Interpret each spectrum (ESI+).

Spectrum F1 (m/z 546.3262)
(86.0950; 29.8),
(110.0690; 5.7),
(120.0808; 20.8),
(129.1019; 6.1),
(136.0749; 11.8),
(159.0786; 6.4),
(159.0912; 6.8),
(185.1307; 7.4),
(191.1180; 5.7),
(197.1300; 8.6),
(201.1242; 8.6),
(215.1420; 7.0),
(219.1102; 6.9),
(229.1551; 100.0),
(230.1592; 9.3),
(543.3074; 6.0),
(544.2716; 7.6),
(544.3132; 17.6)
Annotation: Likely formula C28H43N5O6 ([M+H]+, ion C28H44N5O6+). tR 211 s.
Assigned peaks: 229.1551 C11H21N2O3+ | 215.1420 C15H19O+ | 201.1242 C9H17N2O3+ | 191.1180 C11H15N2O+ | 159.0912 C10H11N2+ | 136.0749 C8H10NO+ | 129.1019 C6H13N2O+ | 120.0808 C8H10N+

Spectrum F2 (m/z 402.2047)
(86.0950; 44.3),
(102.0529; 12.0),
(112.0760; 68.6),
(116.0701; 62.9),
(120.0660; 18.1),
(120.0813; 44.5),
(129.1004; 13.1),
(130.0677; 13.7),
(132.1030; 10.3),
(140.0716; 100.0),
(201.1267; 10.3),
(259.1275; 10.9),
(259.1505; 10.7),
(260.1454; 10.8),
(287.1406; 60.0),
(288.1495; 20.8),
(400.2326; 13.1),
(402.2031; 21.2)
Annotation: Likely formula C21H27N3O5 ([M+H]+, ion C21H28N3O5+). A better scan would help confirm this. tR 204 s.
Assigned peaks: 402.2031 precursor | 288.1495 C19H18N3+ | 287.1406 C16H19N2O3+ | 259.1275 C11H19N2O5+ | 201.1267 C14H17O+ | 140.0716 C7H10NO2+ | 132.1030 C6H14NO2+ | 120.0813 C8H10N+ | 120.0660 C4H10NO3+ | 116.0701 C5H10NO2+ | 112.0760 C6H10NO+

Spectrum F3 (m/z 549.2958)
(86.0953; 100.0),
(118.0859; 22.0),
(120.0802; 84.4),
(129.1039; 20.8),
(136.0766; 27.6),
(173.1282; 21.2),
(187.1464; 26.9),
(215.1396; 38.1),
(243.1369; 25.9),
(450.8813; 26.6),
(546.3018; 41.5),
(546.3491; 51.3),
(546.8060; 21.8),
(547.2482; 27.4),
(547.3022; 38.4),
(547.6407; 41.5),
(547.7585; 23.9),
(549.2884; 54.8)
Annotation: Small ions: 136.0766 C8H10NO+, 120.0802 C8H10N+, 118.0859 C5H12NO2+, 86.0953 C5H12N+. Formula: undetermined. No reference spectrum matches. tR 195 s.

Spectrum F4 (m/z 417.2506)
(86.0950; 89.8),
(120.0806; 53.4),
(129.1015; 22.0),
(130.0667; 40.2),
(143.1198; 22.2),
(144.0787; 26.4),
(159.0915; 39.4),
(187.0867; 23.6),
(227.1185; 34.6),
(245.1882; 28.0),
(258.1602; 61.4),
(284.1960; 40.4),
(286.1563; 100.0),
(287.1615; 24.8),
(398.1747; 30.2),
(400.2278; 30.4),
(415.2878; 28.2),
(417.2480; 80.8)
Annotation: [M+H]+ of C22H32N4O4; a weak lead is CCC(C)C(NC(=O)C(NC(=O)C(N)Cc1c[nH]c2ccccc12)C(C)C)C(=O)O or something close to it. tR 212 s.
Assigned peaks: 417.2480 precursor | 284.1960 C14H26N3O3+ | 258.1602 C15H20N3O+ | 227.1185 C14H15N2O+ | 187.0867 C11H11N2O+ | 159.0915 C10H11N2+ | 129.1015 C6H13N2O+ | 120.0806 C8H10N+
Ranked candidates for C22H32N4O4 [M+H]+: 0.14 CC(C)CC(NC(=O)C(NC(=O)C(N)Cc1c[nH]c2ccccc12)C(C)C)C(=O)O | 0.10 CCC(C)C(NC(=O)C(NC(=O)C(N)Cc1c[nH]c2ccccc12)C(C)C)C(=O)O | 0.76 other

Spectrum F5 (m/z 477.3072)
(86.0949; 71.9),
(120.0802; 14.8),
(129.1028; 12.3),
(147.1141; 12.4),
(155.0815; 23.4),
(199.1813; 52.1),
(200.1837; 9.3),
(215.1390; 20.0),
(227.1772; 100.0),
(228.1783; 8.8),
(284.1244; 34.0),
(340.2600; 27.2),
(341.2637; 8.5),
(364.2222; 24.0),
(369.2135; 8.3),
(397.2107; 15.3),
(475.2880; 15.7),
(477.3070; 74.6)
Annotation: Likely formula C23H42N4O5 ([M+Na]+, ion C23H42N4NaO5+). Another ion of the same compound would help confirm this. tR 203 s.
Assigned peaks: 477.3070 precursor | 284.1244 C12H18N3O5+ | 215.1390 C10H19N2O3+ | 199.1813 C11H23N2O+ | 155.0815 C7H11N2O2+ | 129.1028 C6H13N2O+ | 120.0802 C8H10N+

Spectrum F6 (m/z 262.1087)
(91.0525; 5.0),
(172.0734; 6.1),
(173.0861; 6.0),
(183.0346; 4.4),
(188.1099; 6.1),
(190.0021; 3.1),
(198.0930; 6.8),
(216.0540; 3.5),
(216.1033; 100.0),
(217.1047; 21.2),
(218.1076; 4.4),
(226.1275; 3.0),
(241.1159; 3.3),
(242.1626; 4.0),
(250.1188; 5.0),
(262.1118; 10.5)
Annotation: Likely formula C14H15NO4 ([M+H]+, ion C14H16NO4+). A better scan would help confirm this. tR 215 s.
Assigned peaks: 216.1033 C13H14NO2+

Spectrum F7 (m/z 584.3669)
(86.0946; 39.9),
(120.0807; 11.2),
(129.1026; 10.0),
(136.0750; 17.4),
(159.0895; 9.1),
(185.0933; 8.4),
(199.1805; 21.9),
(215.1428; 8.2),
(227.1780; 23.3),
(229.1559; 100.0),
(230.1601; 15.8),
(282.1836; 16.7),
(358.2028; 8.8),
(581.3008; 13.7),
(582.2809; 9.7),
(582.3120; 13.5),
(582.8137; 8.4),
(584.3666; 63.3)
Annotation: Ion formula probably C28H50N5O8+. tR 195 s.
Assigned peaks: 584.3666 precursor | 229.1559 C11H21N2O3+ | 227.1780 C17H23+ | 215.1428 C15H19O+ | 199.1805 C11H23N2O+ | 185.0933 C8H13N2O3+ | 136.0750 C8H10NO+ | 129.1026 C6H13N2O+ | 120.0807 C8H10N+
Ranked candidates for C28H49N5O8 [M+H]+: 0.09 CCC(C)C(NC(=O)C(CCC(=O)O)NC(=O)C(CC(C)C)NC(=O)C(N)CC(C)C)C(=O)N1CCCC1C(=O)O (in silico) | 0.04 CCC(CC)NC(=O)NC(C(=O)N1CCCCC1C(=O)NC(CC(=O)O)C(=O)NC(CC(C)C)C(=O)O)C(C)(C)C | 0.87 other

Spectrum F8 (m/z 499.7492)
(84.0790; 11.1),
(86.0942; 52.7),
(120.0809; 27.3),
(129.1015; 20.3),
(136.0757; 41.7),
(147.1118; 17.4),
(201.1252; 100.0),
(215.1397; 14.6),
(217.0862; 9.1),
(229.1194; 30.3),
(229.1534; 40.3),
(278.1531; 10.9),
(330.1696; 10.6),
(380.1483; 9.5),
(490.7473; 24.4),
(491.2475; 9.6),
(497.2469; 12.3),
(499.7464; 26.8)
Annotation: Small ions: 147.1118 C6H15N2O2+, 120.0809 C8H10N+. Formula: undetermined. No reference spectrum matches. tR 206 s.

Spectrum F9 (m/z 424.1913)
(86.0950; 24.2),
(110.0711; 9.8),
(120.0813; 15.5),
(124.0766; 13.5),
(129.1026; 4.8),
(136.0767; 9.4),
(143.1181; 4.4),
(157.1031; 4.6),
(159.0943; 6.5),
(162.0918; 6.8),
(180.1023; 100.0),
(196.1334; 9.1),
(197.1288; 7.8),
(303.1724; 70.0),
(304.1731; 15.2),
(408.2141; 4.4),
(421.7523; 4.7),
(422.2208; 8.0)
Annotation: Small ions: 136.0767 C8H10NO+, 124.0766 C7H10NO+, 120.0813 C8H10N+. Formula candidates: C20H30N3O5S+ 0.09. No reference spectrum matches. tR 197 s.

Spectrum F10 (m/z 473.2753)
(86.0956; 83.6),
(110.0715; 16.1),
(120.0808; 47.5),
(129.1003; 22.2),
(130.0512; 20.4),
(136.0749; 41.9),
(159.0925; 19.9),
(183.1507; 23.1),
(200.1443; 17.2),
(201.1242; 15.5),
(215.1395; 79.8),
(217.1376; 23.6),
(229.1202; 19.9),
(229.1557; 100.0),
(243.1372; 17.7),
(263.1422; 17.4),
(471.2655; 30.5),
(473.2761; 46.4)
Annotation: Ion formula probably C25H37N4O5+. A better scan would help confirm this. tR 195 s.
Assigned peaks: 473.2761 precursor | 263.1422 C19H19O+ | 243.1372 C16H19O2+ | 229.1557 C11H21N2O3+ | 229.1202 C13H15N3O+• | 215.1395 C10H19N2O3+ | 201.1242 C9H17N2O3+ | 200.1443 C14H18N+ | 159.0925 C10H11N2+ | 136.0749 C8H10NO+ | 120.0808 C8H10N+ | 110.0715 C5H8N3+ | 86.0956 C5H12N+
Ranked candidates for C25H36N4O5 [M+H]+: 0.12 CCC(C)C(NC(=O)C1CCCN1C(=O)C(Cc1ccccc1)NC(=O)C1CCCN1)C(=O)O (in silico) | 0.88 other

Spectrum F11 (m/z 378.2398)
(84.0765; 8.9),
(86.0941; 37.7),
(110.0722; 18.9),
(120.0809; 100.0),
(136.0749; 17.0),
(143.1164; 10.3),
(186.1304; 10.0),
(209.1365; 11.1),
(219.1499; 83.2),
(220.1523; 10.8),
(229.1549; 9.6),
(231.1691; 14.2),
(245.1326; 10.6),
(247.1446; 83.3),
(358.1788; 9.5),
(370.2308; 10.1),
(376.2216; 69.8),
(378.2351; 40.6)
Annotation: Likely formula C20H31N3O4 ([M+H]+, ion C20H32N3O4+). tR 195 s.
Assigned peaks: 378.2351 precursor | 247.1446 C14H19N2O2+ | 245.1326 C19H17+ | 231.1691 C11H23N2O3+ | 229.1549 C11H21N2O3+ | 219.1499 C13H19N2O+ | 136.0749 C8H10NO+ | 120.0809 C8H10N+
Ranked candidates for C20H31N3O4 [M+H]+: 0.09 Phe-Val-Leu, CC(C)CC(NC(=O)C(NC(=O)C(N)Cc1ccccc1)C(C)C)C(=O)O | 0.05 Phe-Val-Ile, CCC(C)C(NC(=O)C(NC(=O)C(N)Cc1ccccc1)C(C)C)C(=O)O | 0.86 other

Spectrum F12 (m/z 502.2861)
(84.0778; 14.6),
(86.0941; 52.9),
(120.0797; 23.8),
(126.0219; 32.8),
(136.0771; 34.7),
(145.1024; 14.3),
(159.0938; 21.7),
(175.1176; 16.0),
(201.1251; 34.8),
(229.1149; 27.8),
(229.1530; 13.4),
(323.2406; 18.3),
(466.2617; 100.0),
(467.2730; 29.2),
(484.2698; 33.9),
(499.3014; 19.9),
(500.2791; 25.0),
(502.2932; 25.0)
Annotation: [M+H]+ of C25H43NO7S; a weak lead is CC(CC(=O)NCCS(=O)(=O)O)C1CCC2C3C(O)CC4CC(O)CCC4(C)C3CC(O)C12C or something close to it. tR 209 s.

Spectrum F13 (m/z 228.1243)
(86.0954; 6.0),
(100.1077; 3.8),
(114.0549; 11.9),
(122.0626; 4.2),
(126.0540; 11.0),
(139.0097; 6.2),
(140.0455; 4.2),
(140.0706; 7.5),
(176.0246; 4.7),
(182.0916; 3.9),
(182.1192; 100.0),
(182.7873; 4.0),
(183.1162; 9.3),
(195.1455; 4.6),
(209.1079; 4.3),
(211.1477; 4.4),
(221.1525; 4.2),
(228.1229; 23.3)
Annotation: Composition C11H18NO4+; not identified further. A better scan would help confirm this. tR 200 s.

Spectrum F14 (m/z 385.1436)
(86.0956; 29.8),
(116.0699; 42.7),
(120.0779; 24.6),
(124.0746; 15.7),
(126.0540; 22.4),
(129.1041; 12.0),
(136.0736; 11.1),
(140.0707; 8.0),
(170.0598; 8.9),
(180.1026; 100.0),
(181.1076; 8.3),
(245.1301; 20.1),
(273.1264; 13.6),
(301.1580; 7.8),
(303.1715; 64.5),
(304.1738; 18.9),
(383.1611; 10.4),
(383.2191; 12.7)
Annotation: Ion formula probably C17H25N2O6S+. A better scan would help confirm this. tR 193 s.
Assigned peaks: 303.1715 C17H23N2O3+ | 301.1580 C14H25N2O3S+ | 273.1264 C12H21N2O3S+ | 180.1026 C10H14NO2+ | 170.0598 C11H8NO+ | 140.0707 C7H10NO2+ | 126.0540 C6H8NO2+ | 124.0746 C7H10NO+ | 116.0699 C5H10NO2+ | 86.0956 C5H12N+

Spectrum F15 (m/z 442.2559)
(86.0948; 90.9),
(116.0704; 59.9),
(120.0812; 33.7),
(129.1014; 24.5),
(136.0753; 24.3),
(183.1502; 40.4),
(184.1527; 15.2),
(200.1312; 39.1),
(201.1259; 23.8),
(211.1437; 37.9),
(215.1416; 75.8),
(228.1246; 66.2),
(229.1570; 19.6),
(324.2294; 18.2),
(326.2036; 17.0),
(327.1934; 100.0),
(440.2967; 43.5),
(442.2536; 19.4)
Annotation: [M+H]+ of C21H35N3O7; a weak lead is COC(=O)CCC(=O)NC(CC(C)C)C(=O)NC(C(=O)N1CCCC1C(=O)O)C(C)C or something close to it. Likely class: Carboxylic acids and derivatives. tR 205 s.
Assigned peaks: 442.2536 precursor | 228.1246 C11H18NO4+ | 211.1437 C11H19N2O2+ | 200.1312 C13H16N2+• | 183.1502 C10H19N2O+ | 136.0753 C8H10NO+ | 129.1014 C6H13N2O+ | 120.0812 C8H10N+ | 116.0704 C5H10NO2+
Ranked candidates for C21H35N3O7 [M+H]+: 0.11 COC(=O)CCC(=O)NC(CC(C)C)C(=O)NC(C(=O)N1CCCC1C(=O)O)C(C)C | 0.03 CC(C)CC(NC(=O)CCCC(=O)O)C(=O)NC(C(=O)N1CCCC1C(=O)O)C(C)C (in silico) | 0.86 other

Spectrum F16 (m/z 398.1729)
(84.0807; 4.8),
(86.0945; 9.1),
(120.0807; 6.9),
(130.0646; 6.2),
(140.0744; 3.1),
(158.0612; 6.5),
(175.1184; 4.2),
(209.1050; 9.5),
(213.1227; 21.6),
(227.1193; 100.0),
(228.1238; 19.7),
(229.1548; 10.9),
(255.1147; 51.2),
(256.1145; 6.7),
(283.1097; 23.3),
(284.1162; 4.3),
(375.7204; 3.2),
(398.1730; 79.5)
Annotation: Likely formula C21H23N3O5 ([M+H]+, ion C21H24N3O5+). Likely class: Carboxylic acids and derivatives. tR 214 s.
Assigned peaks: 398.1730 precursor | 283.1097 C19H13N3+• | 227.1193 C14H15N2O+ | 213.1227 C10H17N2O3+ | 158.0612 C10H8NO+ | 130.0646 C9H8N+ | 120.0807 C8H10N+ | 84.0807 C5H10N+

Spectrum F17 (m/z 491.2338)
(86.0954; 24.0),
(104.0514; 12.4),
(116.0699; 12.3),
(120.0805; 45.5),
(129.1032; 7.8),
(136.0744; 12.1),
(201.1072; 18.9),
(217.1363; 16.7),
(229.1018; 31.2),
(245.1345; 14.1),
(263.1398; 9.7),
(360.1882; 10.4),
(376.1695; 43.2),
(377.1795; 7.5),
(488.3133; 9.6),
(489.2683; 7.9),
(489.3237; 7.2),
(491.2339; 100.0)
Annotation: Likely formula C24H34N4O5S ([M+H]+, ion C24H35N4O5S+). Likely class: Polypeptides. tR 204 s.
Assigned peaks: 491.2339 precursor | 376.1695 C19H26N3O3S+ | 360.1882 C20H28N2O2S+• | 263.1398 C14H19N2O3+ | 245.1345 C16H21S+ | 217.1363 C10H21N2OS+ | 136.0744 C6H8N4+• | 129.1032 C6H13N2O+ | 120.0805 C8H10N+ | 116.0699 C5H10NO2+ | 86.0954 C5H12N+
Ranked candidates for C24H34N4O5S [M+H]+: 0.22 CSCCC(N)C(=O)N1CCCC1C(=O)NC(Cc1ccccc1)C(=O)N1CCCC1C(=O)O (in silico) | 0.78 other

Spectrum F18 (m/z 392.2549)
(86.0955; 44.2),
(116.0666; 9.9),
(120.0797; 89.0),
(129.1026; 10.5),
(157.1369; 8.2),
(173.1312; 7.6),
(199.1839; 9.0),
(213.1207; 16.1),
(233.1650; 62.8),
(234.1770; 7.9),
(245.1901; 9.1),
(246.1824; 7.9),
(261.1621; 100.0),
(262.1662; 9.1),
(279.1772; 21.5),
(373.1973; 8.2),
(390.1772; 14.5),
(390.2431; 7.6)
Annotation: [M+H]+ of C21H33N3O4; a weak lead is Phe-Leu-Leu, CC(C)CC(NC(=O)C(CC(C)C)NC(=O)C(N)Cc1ccccc1)C(=O)O or something close to it. Likely class: Polypeptides. tR 212 s.
Assigned peaks: 261.1621 C20H21+ | 245.1901 C17H25O+ | 233.1650 C14H21N2O+ | 173.1312 C13H17+ | 129.1026 C6H13N2O+ | 120.0797 C8H10N+ | 86.0955 C5H12N+
Ranked candidates for C21H33N3O4 [M+H]+: 0.09 Phe-Leu-Leu, CC(C)CC(NC(=O)C(CC(C)C)NC(=O)C(N)Cc1ccccc1)C(=O)O | 0.03 Phe-Ile-Leu, CCC(C)C(NC(=O)C(N)Cc1ccccc1)C(=O)NC(CC(C)C)C(=O)O | 0.88 other

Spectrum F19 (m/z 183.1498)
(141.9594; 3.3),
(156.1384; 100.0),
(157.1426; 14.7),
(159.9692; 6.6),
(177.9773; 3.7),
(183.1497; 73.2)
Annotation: Likely formula C10H18N2O ([M+H]+, ion C10H19N2O+). tR 210 s.
Assigned peaks: 183.1497 precursor | 156.1384 C9H18NO+

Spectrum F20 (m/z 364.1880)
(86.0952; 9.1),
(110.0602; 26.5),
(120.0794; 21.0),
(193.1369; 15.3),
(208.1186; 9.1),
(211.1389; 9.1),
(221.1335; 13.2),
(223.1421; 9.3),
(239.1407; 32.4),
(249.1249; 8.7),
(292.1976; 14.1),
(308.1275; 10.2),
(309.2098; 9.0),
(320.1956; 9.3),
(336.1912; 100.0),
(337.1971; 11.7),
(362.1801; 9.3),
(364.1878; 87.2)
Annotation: Composition C18H26N3O5+; not identified further. A better scan would help confirm this. tR 213 s.
Assigned peaks: 364.1878 precursor | 336.1912 C17H26N3O4+ | 320.1956 C17H26N3O3+ | 249.1249 C13H17N2O3+ | 239.1407 C12H19N2O3+ | 221.1335 C17H17+ | 208.1186 C8H18NO5+ | 110.0602 C6H8NO+ | 86.0952 C5H12N+

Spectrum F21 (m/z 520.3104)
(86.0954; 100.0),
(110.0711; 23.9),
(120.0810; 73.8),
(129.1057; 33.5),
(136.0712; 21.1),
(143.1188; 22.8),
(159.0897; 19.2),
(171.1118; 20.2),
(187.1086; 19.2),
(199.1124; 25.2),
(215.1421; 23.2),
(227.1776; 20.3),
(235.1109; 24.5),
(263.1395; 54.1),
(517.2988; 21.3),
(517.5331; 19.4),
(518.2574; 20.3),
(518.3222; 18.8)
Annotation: Small ions: 143.1188 C7H15N2O+, 120.0810 C8H10N+, 86.0954 C5H12N+. Formula: undetermined. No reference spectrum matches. tR 207 s.

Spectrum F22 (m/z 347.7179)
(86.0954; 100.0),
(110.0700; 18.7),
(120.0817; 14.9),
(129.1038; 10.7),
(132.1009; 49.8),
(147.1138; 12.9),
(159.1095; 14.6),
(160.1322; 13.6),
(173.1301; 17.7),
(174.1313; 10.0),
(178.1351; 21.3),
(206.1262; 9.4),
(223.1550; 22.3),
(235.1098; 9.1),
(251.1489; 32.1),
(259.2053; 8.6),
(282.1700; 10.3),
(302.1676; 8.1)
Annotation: Small ions: 120.0817 C8H10N+, 86.0954 C5H12N+. Formula: undetermined. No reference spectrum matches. tR 198 s.

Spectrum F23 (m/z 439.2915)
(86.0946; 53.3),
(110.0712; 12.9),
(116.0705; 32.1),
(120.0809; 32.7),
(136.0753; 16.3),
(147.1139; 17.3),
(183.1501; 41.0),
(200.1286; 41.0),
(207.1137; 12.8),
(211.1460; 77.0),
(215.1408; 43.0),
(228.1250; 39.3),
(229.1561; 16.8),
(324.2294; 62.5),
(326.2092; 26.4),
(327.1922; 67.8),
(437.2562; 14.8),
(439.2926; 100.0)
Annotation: Likely formula C22H38N4O5 ([M+H]+, ion C22H39N4O5+). tR 204 s.
Assigned peaks: 439.2926 precursor | 327.1922 C16H27N2O5+ | 229.1561 C11H21N2O3+ | 228.1250 C14H16N2O+• | 215.1408 C13H17N3+• | 207.1137 C11H15N2O2+ | 200.1286 C10H18NO3+ | 183.1501 C10H19N2O+ | 147.1139 C6H15N2O2+ | 136.0753 C8H10NO+ | 120.0809 C8H10N+ | 116.0705 C5H10NO2+ | 110.0712 C5H8N3+

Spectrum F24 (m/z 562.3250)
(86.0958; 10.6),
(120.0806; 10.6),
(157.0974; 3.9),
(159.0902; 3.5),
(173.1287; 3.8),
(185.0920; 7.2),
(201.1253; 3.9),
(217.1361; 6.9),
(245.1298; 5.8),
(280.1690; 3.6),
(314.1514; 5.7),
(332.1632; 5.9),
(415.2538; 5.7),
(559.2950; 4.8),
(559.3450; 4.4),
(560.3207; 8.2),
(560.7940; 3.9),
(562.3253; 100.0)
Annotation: Small ions: 120.0806 C8H10N+, 86.0958 C5H12N+. Formula: undetermined. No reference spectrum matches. tR 206 s.

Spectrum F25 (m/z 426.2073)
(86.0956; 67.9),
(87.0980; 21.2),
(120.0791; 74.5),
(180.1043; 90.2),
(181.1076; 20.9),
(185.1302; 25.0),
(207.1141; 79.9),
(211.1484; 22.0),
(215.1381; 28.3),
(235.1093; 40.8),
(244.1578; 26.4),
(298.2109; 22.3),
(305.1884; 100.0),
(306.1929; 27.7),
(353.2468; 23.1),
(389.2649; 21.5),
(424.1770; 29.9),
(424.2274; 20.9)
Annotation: Small ions: 86.0956 C5H12N+. Formula: undetermined. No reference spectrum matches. tR 210 s.

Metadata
Organism or sample type: Mus musculus
MS platform: maXis
Preparation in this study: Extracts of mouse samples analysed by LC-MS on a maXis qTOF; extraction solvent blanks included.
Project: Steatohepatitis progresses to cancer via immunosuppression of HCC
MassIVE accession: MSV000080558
